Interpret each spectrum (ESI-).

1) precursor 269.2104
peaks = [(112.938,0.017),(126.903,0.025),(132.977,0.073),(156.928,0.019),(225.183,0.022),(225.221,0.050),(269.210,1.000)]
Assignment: Best ion formula, uncertain: C16H29O3-. This scan alone may not settle the call. Retention 17.3 min. Energy setting: 25.

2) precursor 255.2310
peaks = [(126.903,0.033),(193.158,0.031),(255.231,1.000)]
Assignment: Best ion formula, uncertain: C16H31O2-. This scan alone may not settle the call. Retention 17.3 min. Energy setting: 25.

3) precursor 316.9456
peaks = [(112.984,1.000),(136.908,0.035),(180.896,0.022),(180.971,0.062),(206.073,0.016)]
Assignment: Likely inorganic or metal-containing ion. Retention 17.2 min. Energy setting: 25.

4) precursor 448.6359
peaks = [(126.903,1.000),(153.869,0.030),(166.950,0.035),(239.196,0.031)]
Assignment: Likely inorganic or metal-containing ion. Retention 17.3 min. Energy setting: 25.

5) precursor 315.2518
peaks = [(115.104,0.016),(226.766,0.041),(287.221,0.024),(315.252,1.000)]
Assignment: Best ion formula, uncertain: C18H35O4-. Retention 17.3 min. Energy setting: 25.

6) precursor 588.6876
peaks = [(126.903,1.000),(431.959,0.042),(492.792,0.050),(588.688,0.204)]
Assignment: Likely inorganic or metal-containing ion. This scan alone may not settle the call. Retention 17.3 min. Energy setting: 25.

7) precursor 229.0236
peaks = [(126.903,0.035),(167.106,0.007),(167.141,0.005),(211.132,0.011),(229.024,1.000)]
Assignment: Likely inorganic or metal-containing ion. This scan alone may not settle the call. Retention 17.3 min. Energy setting: 25.

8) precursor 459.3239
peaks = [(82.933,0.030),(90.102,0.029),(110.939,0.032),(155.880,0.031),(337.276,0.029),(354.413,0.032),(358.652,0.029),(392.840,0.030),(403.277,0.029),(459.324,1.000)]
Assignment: Best ion formula, uncertain: C32H43O2-. This ion alone may not settle the call. Retention 17.3 min. Energy setting: 25.

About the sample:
Acquired on: Thermo Q Exactive Plus Orbitrap
Run type: pooled QC
Method: negative mode, reversed phase C18
This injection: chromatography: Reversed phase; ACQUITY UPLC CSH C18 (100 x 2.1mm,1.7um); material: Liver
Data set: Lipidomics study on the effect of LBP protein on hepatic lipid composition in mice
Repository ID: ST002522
